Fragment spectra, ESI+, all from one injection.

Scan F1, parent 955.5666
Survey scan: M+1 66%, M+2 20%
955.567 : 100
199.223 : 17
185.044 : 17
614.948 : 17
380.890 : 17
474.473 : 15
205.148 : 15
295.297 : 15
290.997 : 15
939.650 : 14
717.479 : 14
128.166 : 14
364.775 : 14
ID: Tentative composition C56H84KO10+. Another ion of the same compound would help confirm this. Retention 897 s. Collision energy 25.

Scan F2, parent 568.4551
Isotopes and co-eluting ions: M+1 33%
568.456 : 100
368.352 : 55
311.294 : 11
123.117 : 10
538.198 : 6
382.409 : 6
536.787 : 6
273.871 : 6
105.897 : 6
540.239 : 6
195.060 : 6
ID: Tentative composition C33H62NO6+. This scan alone may not settle the call. Retention 899 s. Collision energy 25.

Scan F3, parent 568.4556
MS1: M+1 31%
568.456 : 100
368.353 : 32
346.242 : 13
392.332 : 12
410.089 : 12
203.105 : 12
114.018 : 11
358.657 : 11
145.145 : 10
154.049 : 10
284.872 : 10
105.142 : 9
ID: Tentative composition C33H62NO6+. This scan alone may not settle the call. Retention 903 s. Collision energy 25.

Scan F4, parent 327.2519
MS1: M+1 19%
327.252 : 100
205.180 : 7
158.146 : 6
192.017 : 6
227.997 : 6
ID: Tentative composition C19H35O4+. This scan alone may not settle the call. Retention 909 s. Collision energy 25.

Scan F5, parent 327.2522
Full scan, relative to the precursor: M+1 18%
327.252 : 100 precursor
127.111 : 16 C8H15O+
165.146 : 4
118.947 : 3
109.139 : 3
ID: Tentative composition C19H35O4+. Retention 911 s. Collision energy 25.

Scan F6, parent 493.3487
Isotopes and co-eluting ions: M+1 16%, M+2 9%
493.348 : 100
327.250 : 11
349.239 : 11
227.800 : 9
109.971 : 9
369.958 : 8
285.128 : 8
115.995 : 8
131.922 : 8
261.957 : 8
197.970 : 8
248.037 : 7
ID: Tentative composition C27H50NaO6+. Retention 920 s. Collision energy 25.

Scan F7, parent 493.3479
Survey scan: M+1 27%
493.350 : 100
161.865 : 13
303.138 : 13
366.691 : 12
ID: Tentative composition C27H50NaO6+. This scan alone may not settle the call. Retention 923 s. Collision energy 25.

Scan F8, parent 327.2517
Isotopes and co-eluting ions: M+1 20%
327.252 : 100 precursor
127.111 : 10 C8H15O+
145.122 : 7 C8H17O2+ (C11H18O2 lost)
109.101 : 6 C8H13+
177.206 : 6
ID: Composition C19H35O4+; not identified further. This scan alone may not settle the call. Retention 927 s. Collision energy 25.

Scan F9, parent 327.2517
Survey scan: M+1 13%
327.252 : 100 precursor
127.112 : 21 C8H15O+
208.229 : 6
197.056 : 6
ID: Composition C19H35O4+; not identified further. This scan alone may not settle the call. Retention 930 s. Collision energy 25.

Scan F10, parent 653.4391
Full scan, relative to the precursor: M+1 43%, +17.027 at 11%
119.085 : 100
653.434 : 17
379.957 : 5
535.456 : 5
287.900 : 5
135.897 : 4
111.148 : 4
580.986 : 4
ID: Candidate ion formulas, none certain: C40H61O7+ 0.20. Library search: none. Retention 934 s. Collision energy 25.

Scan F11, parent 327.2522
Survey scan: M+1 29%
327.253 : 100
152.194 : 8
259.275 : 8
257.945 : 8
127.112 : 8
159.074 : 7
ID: Composition C19H35O4+; not identified further. This scan alone may not settle the call. Retention 935 s. Collision energy 25.

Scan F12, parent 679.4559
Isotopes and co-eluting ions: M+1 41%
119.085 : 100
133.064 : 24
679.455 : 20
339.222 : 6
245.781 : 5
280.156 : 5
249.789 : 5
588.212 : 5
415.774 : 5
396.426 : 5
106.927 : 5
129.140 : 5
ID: No confident formula. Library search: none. Retention 944 s. Collision energy 25.

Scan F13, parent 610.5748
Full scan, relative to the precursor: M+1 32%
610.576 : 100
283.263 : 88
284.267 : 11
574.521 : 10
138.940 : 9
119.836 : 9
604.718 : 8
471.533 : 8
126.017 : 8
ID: Composition C38H76NO4+; not identified further. This scan alone may not settle the call. Retention 948 s. Collision energy 25.

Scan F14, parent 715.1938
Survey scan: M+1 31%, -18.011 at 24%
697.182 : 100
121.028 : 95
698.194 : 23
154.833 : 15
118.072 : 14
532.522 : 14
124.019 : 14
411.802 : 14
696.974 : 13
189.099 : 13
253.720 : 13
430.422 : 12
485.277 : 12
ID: Losses from the precursor: H2O to 697.182. No confident formula. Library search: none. Retention 954 s. Collision energy 25.

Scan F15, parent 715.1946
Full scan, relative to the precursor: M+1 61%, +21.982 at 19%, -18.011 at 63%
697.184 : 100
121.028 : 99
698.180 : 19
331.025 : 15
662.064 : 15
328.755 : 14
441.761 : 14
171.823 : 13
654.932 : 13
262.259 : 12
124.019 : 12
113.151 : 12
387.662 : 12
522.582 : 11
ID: No confident formula. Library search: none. Retention 968 s. Collision energy 25.

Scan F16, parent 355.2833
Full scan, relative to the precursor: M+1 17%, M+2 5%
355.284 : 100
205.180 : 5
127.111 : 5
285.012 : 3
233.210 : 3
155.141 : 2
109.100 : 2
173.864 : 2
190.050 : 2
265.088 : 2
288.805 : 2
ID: Tentative composition C21H39O4+. This scan alone may not settle the call. Retention 1004 s. Collision energy 25.

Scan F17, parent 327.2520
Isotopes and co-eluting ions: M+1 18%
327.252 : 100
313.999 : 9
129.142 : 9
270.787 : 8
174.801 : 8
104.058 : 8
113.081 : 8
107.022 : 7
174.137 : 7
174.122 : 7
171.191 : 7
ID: Tentative composition C19H35O4+. This scan alone may not settle the call. Retention 1010 s. Collision energy 25.

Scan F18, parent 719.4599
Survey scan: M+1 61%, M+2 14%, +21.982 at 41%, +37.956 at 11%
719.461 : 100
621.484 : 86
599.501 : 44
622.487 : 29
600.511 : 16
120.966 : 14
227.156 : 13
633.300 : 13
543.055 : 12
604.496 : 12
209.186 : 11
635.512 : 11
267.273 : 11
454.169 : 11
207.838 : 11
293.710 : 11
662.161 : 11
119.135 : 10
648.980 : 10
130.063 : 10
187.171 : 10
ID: Lipid PA 36:4 (C39H69O8P, [M+Na]+); chains and positions are not fixed. Retention 1013 s. Collision energy 25.

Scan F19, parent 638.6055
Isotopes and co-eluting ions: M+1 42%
638.606 : 100 precursor
311.294 : 54 C20H39O2+
283.263 : 46
312.299 : 8
621.147 : 5
242.083 : 4
355.352 : 4
316.024 : 3
549.660 : 3
127.080 : 3
181.847 : 3
147.925 : 3
420.842 : 3
ID: Tentative composition C40H80NO4+. This scan alone may not settle the call. Retention 1014 s. Collision energy 25.

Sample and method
Source: Hevea confusa
Acquired on: Thermo LTQ XL
Method: positive mode, reversed phase C18
Material: latex
Sample: chromatography: Reversed phase; CERI L-column3 C18 Metal-Free column (100 x 2mm, 2µm); species: H. confusa
Dataset: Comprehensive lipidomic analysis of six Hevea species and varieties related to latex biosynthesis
